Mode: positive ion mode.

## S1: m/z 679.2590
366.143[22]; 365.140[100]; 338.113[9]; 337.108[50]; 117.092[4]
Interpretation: Formula candidates: C33H43O15+, score 0.51; C31H44NaO15+, score 0.14. The first would be C33H42O15 as [M+H]+. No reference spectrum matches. Elutes at 543 s.

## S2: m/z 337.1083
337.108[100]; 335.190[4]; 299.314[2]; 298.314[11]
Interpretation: Best ion formula, uncertain: C18H18NaO5+. This scan alone may not settle the call. Elutes at 546 s.

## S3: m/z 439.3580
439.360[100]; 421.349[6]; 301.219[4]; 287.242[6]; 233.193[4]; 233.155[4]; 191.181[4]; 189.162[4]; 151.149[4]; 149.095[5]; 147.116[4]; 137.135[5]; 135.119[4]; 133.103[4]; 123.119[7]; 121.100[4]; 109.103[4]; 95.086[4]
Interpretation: Neutral losses: H2O to 421.349. Composition C30H47O2+; not identified further. This scan alone may not settle the call. Confidence 0.97. Elutes at 547 s.

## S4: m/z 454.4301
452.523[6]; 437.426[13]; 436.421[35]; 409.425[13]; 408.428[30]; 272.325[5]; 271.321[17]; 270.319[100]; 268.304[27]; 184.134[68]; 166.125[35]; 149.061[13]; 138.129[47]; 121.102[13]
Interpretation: Neutral losses: H2O to 436.421. Composition C28H56NO3+; not identified further. This scan alone may not settle the call. Elutes at 553 s.

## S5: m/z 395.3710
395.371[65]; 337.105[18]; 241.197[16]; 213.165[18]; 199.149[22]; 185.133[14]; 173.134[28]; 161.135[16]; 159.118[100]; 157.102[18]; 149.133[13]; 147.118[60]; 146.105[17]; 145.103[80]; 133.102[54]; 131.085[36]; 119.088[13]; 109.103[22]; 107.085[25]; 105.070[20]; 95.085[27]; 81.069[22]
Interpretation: Fragments: 159.118 C12H15+, 147.118 C11H15+, 133.102 C10H13+. Ion C29H47+, likely [M+H-2H2O]+ of C29H50O2; structure open. Class: Steroids and steroid derivatives. Confidence 0.90. Elutes at 556 s.

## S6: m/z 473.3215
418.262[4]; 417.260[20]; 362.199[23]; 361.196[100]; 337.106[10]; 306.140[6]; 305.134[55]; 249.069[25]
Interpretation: Neutral losses: C4H8 to 417.260. Ion C29H46O3P+, likely [M+H]+ of C29H45O3P; structure open. Elutes at 559 s.

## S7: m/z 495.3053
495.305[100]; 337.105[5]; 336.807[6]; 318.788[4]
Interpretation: Composition C29H45NaO3P+; not identified further. Another ion of the same compound would help confirm this. Elutes at 559 s.

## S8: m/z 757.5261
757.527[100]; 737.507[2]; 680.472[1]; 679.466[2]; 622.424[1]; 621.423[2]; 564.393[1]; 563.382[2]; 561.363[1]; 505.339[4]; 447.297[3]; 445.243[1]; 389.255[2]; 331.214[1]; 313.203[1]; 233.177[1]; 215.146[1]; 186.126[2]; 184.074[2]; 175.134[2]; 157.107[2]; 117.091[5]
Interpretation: Best ion formula, uncertain: C42H75N2NaO6P+. Another ion of the same compound would help confirm this. Confidence 0.87. Elutes at 566 s.

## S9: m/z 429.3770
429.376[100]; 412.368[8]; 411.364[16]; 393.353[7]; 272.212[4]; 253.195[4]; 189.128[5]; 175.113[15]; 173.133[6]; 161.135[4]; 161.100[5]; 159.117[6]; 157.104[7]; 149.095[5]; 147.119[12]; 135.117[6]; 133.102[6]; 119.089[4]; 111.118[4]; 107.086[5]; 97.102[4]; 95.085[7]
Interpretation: Neutral losses: H2O to 411.364, 2 H2O to 393.353. Ion C29H49O2+, likely [M+H]+ of C29H48O2; structure open. Class: Steroids and steroid derivatives. This scan alone may not settle the call. Confidence 0.83. Elutes at 566 s.
Possible structures for C29H48O2 [M+H]+ (probability): CCC(CCC(C)C1CCC2C3C(=O)C=C4CC(O)CCC4(C)C3CCC12C)C(C)C 27%; CCC(CCC(C)C1CCC2C3C(C=O)=C4CC(O)CCC4(C)C3CCC12C)C(C)C 8%; Stigmastane-3,6-dione, CCC(CCC(C)C1CCC2C3CC(=O)C4CC(=O)CCC4(C)C3CCC12C)C(C)C 4%; CCC(CCC(C)C1CCC2C3C(=O)C(=O)C4CCCCC4(C)C3CCC12C)C(C)C 3%; not listed 58%

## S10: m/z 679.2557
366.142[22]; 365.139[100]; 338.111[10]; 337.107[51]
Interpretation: Formula candidates: C33H43O15+, score 0.16; C40H39O10+, score 0.09. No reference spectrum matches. Elutes at 568 s.

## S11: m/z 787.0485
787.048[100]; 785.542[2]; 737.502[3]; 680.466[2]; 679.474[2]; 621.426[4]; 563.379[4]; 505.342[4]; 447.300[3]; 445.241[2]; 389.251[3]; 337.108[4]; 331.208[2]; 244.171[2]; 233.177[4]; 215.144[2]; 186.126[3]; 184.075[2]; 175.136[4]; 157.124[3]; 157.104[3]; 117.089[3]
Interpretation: Small ions: 157.124 C9H17O2+. No formula scored well. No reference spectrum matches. Elutes at 576 s.

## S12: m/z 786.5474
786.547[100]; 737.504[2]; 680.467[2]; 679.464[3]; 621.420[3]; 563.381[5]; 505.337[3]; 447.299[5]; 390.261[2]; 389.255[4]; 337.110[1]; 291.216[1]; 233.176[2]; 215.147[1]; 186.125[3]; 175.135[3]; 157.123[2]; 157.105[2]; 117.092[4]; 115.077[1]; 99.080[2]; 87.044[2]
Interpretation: Likely the lipid PC O-36:6 (C44H78NO7P, [M+Na]+). Another ion of the same compound would help confirm this. Confidence 0.74. Elutes at 577 s.

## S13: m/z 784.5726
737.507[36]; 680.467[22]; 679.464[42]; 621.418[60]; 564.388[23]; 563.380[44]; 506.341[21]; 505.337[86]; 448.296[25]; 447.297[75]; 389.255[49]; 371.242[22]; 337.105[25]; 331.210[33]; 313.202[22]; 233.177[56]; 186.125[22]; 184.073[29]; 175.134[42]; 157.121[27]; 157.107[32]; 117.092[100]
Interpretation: Best ion formula, uncertain: C44H83NO6PS+. This scan alone may not settle the call. Elutes at 578 s.

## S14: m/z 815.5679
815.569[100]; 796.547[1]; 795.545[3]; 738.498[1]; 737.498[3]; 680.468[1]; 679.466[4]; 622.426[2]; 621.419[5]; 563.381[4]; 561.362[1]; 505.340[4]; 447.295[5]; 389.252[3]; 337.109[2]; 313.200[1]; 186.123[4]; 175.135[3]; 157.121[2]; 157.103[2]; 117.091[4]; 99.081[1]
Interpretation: No formula scored well. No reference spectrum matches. Elutes at 590 s.

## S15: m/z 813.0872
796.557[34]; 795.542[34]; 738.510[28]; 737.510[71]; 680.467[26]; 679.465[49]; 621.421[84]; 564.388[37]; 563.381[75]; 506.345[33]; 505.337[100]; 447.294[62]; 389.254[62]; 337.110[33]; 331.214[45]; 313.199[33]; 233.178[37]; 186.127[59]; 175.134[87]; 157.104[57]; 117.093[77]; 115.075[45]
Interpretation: Small ions: 117.093 C6H13O2+. No formula scored well. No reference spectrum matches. Elutes at 592 s.

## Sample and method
Sample origin: Homo sapiens
Instrument: maXis
Preparation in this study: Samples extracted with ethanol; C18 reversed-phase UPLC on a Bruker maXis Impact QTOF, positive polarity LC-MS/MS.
Clinical group: healthy late preterm infant
Material: oral cavity swab
Method: C18 RP-UPLC maXis Impact positive mode
